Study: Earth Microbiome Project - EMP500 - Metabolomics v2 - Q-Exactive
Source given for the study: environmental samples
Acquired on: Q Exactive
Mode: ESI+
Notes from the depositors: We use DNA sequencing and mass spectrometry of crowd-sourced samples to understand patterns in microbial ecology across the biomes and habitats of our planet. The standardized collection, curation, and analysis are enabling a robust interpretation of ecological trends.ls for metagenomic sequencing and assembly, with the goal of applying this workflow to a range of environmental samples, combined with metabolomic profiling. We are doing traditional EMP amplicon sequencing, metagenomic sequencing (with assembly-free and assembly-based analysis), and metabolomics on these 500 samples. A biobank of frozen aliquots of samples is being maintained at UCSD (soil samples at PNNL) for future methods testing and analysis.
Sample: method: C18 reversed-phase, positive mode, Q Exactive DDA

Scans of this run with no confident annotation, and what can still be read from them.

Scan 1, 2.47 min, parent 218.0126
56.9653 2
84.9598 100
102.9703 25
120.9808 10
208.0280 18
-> Likely inorganic or metal-containing ion.

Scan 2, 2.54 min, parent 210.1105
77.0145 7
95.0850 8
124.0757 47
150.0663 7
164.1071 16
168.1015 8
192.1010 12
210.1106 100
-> Precursor loses H2O to 192.1010. Low-mass fragments fit 124.0757 C7H10NO+. No confident formula. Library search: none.

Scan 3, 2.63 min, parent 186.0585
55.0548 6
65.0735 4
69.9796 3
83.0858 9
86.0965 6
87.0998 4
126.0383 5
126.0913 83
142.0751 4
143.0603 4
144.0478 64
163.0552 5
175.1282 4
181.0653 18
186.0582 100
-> Likely formula C8H11NO2S ([M+H]+, ion C8H12NO2S+).
Fragment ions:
  55.0548 = C4H7+ (loss of C4H5NO2S)
  83.0858 = C6H11+ (loss of C2HNO2S)
  86.0965 = C5H12N+ (loss of C3O2S)
  126.0913 = C7H12NO+ (loss of COS)
  144.0478 = C6H10NOS+ (loss of C2H2O)
  186.0582 = precursor
Structure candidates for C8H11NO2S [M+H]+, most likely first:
  CC(=O)OCCc1scnc1C, p=0.16
  other, p=0.84

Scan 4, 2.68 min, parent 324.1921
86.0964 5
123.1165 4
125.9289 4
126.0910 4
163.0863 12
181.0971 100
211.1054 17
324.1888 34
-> Ion formula probably C16H26N3O4+. This scan alone may not settle the call.
Fragment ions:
  86.0964 = C5H12N+
  126.0910 = C7H12NO+ (loss of C9H14N2O3)
  163.0863 = C9H11N2O+ (loss of C7H15NO3)
  181.0971 = C9H13N2O2+ (loss of C7H13NO2)
  324.1888 = precursor

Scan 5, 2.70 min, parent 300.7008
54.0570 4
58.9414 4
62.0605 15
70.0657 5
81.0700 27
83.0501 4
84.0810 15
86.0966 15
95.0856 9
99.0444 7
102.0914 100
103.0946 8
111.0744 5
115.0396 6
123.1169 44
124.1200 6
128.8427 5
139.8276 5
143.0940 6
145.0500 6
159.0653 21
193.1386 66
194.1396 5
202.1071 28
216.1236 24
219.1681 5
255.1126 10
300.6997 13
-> Low-mass fragments fit 99.0444 C5H7O2+, 95.0856 C7H11+, 86.0966 C5H12N+, 84.0810 C5H10N+, 81.0700 C6H9+, 62.0605 C2H8NO+. No confident formula. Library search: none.

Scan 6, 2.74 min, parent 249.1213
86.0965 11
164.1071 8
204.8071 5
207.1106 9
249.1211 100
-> Ion formula probably C11H18N2NaO3+. Another ion of the same compound would help confirm this.
Fragment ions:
  86.0965 = C5H12N+ (loss of C6H6NNaO3)
  164.1071 = C10H14NO+ (loss of CH4NNaO2)
  207.1106 = C9H16N2NaO2+ (loss of C2H2O)
  249.1211 = precursor

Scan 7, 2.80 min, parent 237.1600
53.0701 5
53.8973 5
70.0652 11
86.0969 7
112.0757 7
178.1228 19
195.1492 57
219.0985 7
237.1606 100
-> Likely formula C13H20N2O2 ([M+H]+, ion C13H21N2O2+).
Fragment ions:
  70.0652 = C4H8N+ (loss of C9H13NO2)
  86.0969 = C5H12N+ (loss of C8H9NO2)
  112.0757 = C6H10NO+ (loss of C7H11NO)
  178.1228 = C11H16NO+ (loss of C2H5NO)
  195.1492 = C11H19N2O+ (loss of C2H2O)
  237.1606 = precursor
Structure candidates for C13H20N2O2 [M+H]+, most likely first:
  CC(=O)N1CCCC1c1nc(C(C)(C)C)co1 (in silico), p=0.08
  CC(=O)N1C=C(C2CCCN2C(C)=O)CCC1, p=0.04
  other, p=0.88

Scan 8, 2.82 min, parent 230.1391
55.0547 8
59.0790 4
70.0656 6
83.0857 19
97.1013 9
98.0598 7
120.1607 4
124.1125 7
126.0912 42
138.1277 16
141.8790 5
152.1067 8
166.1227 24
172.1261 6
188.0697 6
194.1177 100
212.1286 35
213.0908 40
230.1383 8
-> Likely formula C11H19NO4 ([M+H]+, ion C11H20NO4+).
Fragment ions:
  55.0547 = C4H7+ (loss of C7H13NO4)
  70.0656 = C4H8N+ (loss of C7H12O4)
  83.0857 = C6H11+ (loss of C5H9NO4)
  97.1013 = C7H13+ (loss of C4H7NO4)
  98.0598 = C5H8NO+ (loss of C6H12O3)
  124.1125 = C8H14N+ (loss of C3H6O4)
  126.0912 = C7H12NO+ (loss of C4H8O3)
  138.1277 = C9H16N+ (loss of C2H4O4)
  152.1067 = C9H14NO+ (loss of C2H6O3)
  166.1227 = C10H16NO+ (loss of CH2O2 + H2O)
  194.1177 = C11H16NO2+ (loss of 2 H2O)
  212.1286 = C11H18NO3+ (loss of H2O)
  230.1383 = precursor
